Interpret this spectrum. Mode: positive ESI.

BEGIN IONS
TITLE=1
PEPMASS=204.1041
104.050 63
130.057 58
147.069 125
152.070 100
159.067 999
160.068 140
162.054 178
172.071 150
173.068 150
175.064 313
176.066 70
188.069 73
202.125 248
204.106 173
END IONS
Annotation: Assigned ions: 188.069 C11H10NO2+, 162.054 C9H8NO2+, 152.070 C8H10NO2+. Likely formula C12H13NO2 ([M+H]+, ion C12H14NO2+). Retention 2.8 min.
Chance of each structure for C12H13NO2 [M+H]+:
- 1-hydroxy-2-propylquinolin-4-one, CCCc1cc(=O)c2ccccc2n1O, p=0.12
- other, p=0.88

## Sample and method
Source: Pseudomonas aeruginosa
Acquired on: microTOF LC
Strain: PA14
Genotype: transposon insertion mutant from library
Extract: ethyl acetate/methanol
Data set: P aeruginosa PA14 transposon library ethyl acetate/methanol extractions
